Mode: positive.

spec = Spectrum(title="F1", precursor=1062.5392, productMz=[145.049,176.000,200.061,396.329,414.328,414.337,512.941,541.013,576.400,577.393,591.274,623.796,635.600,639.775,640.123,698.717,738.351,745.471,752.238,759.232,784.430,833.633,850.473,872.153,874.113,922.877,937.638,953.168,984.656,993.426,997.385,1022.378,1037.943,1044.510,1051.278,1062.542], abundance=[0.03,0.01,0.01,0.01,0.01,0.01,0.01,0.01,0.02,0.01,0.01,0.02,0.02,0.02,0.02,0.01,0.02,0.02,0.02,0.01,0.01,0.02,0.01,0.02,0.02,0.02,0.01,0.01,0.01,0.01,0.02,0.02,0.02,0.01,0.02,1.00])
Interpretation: Best ion formula, uncertain: C51H84NO22+. RT = 4.9 min CE 10.

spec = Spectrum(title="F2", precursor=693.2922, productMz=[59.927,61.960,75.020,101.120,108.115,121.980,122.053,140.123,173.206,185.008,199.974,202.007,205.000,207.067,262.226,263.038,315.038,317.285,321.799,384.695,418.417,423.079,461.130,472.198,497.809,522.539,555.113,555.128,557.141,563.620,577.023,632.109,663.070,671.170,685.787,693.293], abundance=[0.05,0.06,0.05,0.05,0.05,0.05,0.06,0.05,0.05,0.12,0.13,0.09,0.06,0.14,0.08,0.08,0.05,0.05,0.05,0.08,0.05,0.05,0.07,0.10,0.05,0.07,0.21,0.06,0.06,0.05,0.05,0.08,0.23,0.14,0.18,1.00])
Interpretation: Likely multiply charged ion. Another ion of the same compound would help confirm this. (p = 0.90). RT = 4.9 min CE 10.

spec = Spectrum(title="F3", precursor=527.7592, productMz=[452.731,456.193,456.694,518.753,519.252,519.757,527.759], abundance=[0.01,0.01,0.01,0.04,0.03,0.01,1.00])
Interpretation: Likely multiply charged ion. Another ion of the same compound would help confirm this. (p = 0.90). RT = 4.9 min CE 10.

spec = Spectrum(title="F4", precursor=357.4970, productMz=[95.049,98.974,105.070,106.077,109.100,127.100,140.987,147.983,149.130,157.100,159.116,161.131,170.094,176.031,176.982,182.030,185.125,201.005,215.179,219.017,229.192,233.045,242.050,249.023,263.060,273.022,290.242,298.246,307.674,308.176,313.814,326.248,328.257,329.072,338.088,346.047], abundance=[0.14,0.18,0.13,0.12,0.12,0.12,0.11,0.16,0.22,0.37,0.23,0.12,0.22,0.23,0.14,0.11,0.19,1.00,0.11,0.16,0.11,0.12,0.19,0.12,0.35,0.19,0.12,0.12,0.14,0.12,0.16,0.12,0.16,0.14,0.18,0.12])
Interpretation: Likely multiply charged ion. Another ion of the same compound would help confirm this. (p = 0.90). RT = 4.9 min CE 10.

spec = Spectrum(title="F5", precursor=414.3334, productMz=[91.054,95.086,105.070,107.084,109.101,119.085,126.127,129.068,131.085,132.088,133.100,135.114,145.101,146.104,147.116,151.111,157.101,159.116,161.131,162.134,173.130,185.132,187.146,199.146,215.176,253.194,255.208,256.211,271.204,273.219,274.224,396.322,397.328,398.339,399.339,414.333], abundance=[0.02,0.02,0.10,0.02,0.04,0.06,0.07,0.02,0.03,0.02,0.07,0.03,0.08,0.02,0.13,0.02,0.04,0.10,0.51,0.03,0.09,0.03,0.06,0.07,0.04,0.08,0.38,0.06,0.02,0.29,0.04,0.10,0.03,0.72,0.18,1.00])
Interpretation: The ion is C27H44NO2+. Class: Steroids and steroid derivatives. (p = 1.00). RT = 4.9 min CE 10.
Assigned peaks: 414.333 = precursor | 273.219 = C19H29O+ (C8H15NO lost) | 255.208 = C19H27+ (C8H17NO2 lost) | 253.194 = C19H25+ (C8H19NO2 lost) | 185.132 = C14H17+ | 161.131 = C12H17+ | 159.116 = C12H15+ | 157.101 = C12H13+ | 147.116 = C11H15+ | 145.101 = C11H13+ | 133.100 = C10H13+ | 126.127 = C8H16N+ | 119.085 = C9H11+ | 109.101 = C8H13+ | 105.070 = C8H9+

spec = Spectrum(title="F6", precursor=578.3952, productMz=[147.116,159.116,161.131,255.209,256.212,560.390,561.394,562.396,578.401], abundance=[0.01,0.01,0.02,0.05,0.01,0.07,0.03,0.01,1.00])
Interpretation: Best ion formula, uncertain: C33H54NO7+. The selected precursor is its M+2 isotope peak. RT = 4.9 min CE 10.

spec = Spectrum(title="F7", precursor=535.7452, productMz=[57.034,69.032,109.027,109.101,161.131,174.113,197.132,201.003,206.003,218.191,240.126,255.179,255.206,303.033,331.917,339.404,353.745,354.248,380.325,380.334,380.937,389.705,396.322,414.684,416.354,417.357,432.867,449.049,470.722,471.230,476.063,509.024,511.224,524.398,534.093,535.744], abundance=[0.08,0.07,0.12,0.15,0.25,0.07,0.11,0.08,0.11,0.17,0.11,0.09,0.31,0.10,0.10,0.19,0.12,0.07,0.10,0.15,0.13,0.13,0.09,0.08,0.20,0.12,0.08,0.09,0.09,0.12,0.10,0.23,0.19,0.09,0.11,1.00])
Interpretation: Likely multiply charged ion. Another ion of the same compound would help confirm this. (p = 0.90). RT = 4.9 min CE 10.

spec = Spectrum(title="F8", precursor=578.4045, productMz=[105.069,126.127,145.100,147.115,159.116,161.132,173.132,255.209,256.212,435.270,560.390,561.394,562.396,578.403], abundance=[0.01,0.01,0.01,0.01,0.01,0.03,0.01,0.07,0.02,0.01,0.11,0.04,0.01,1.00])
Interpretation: Likely CC1CCC2(NC1)OC1CC3C4CCC5CC(OC6OC(CO)C(O)C(O)C6O)CCC5(C)C4CCC3(C)C1C2C or a close isomer (C33H55NO7, [M+H]+). Class: Steroids and steroid derivatives. (p = 0.70). RT = 5.0 min CE 10.
Ranked candidates for C33H55NO7 [M+H]+: CC1CCC2(NC1)OC1CC3C4CCC5CC(OC6OC(CO)C(O)C(O)C6O)CCC5(C)C4CCC3(C)C1C2C 70% | none of these 30%
Assigned peaks: 578.403 = precursor | 560.390 = C33H54NO6+ (H2O lost) | 435.270 = C25H39O6+ (C8H17NO lost) | 255.209 = C19H27+ | 173.132 = C13H17+ | 161.132 = C12H17+ | 159.116 = C12H15+ | 147.115 = C11H15+ | 145.100 = C11H13+ | 126.127 = C8H16N+ | 105.069 = C8H9+

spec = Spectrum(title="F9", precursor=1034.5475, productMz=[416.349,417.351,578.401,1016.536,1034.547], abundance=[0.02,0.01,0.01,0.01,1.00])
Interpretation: Tentatively Tomatine, CC1CCC2(NC1)OC1CC3C4CCC5CC(OC6OC(CO)C(OC7OC(CO)C(O)C(OC8OCC(O)C(O)C8O)C7OC7OC(CO)C(O)C(O)C7O)C(O)C6O)CCC5(C)C4CCC3(C)C1C2C or a related isomer (C50H83NO21, [M+H]+). Class: Steroids and steroid derivatives. (p = 0.61). RT = 5.0 min CE 10.
Ranked candidates for C50H83NO21 [M+H]+: Tomatine, CC1CCC2(NC1)OC1CC3C4CCC5CC(OC6OC(CO)C(OC7OC(CO)C(O)C(OC8OCC(O)C(O)C8O)C7OC7OC(CO)C(O)C(O)C7O)C(O)C6O)CCC5(C)C4CCC3(C)C1C2C 61% | CC1CCC2(NC1)OC1CC3C4CCC5CC(OC6OC(CO)C(OC7OC(CO)C(OC8OCC(O)C(O)C8O)C(O)C7OC7OC(CO)C(O)C(O)C7O)C(O)C6O)CCC5(C)C4CCC3(C)C1C2C 11% | CC1CCC2(NC1)OC1CC3C4CCC5CC(OC6OC(CO)C(OC7OC(CO)C(O)C(OC8OCC(O)C(O)C8O)C7O)C(O)C6OC6OC(CO)C(O)C(O)C6O)CCC5(C)C4CCC3(C)C1C2C 4% | CC1CCC2(NC1)OC1CC3C4CCC5CC(C6(OC7OC(CO)C(O)C(O)C7O)OC(CO)C(O)C(OC7OC(CO)C(O)C(O)C7O)C6OC6OCC(O)C(O)C6O)CCC5(C)C4CCC3(C)C1C2C 4% | none of these 20%
Assigned peaks: 1034.547 = precursor | 1016.536 = C50H82NO20+ (H2O lost) | 416.349 = C27H46NO2+

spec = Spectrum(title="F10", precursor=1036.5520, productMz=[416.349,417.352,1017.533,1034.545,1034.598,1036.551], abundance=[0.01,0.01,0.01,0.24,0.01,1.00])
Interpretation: The ion is C50H84NO21+. Class: Steroids and steroid derivatives. The selected precursor is its M+2 isotope peak. (p = 0.97). RT = 5.0 min CE 10.

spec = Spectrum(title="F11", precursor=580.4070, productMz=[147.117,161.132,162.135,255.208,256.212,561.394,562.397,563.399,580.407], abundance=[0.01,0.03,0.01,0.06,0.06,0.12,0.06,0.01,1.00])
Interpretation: Best ion formula, uncertain: C33H56NO7+. The selected precursor is its M+2 isotope peak. RT = 5.0 min CE 10.

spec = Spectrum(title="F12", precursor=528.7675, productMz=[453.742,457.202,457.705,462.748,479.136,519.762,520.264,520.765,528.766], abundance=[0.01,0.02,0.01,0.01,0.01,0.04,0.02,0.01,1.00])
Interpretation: Likely multiply charged ion. Another ion of the same compound would help confirm this. (p = 0.90). RT = 5.0 min CE 10.

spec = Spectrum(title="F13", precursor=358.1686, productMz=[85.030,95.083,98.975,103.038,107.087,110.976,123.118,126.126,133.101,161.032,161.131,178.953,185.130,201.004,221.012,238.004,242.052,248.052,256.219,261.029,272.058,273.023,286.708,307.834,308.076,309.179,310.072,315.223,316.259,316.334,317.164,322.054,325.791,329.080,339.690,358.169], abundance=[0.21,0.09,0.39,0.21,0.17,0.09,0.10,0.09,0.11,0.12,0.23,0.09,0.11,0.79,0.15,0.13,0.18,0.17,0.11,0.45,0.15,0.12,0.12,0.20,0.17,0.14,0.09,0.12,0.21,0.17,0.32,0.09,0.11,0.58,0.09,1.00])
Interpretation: Likely multiply charged ion. Another ion of the same compound would help confirm this. (p = 0.90). RT = 5.0 min CE 10.

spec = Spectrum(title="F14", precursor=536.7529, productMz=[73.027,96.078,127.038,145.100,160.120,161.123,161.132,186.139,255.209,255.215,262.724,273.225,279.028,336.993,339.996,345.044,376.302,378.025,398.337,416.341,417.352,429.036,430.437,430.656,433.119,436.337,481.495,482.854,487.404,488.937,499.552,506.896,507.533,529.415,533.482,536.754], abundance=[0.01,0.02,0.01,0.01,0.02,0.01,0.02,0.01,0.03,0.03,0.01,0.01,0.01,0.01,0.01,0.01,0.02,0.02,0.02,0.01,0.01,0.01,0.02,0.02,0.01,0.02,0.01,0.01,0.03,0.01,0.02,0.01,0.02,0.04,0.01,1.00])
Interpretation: Likely multiply charged ion. Another ion of the same compound would help confirm this. (p = 0.90). RT = 5.0 min CE 10.

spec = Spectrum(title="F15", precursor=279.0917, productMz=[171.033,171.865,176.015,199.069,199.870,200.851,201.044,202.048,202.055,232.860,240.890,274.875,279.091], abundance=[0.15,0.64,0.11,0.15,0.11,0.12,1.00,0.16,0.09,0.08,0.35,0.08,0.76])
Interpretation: Tentatively Triphenylphosphine oxide, O=P(c1ccccc1)(c1ccccc1)c1ccccc1 (C18H15OP, [M+H]+). RT = 5.8 min CE 10.

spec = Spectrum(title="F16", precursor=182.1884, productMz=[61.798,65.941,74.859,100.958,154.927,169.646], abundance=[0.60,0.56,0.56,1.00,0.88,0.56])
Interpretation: Best ion formula, uncertain: C12H24N+. This scan alone may not settle the call. Much of the strong signal is not assigned to this ion. RT = 5.8 min CE 10.

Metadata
Acquired on: Waters SYNAPT G2-S
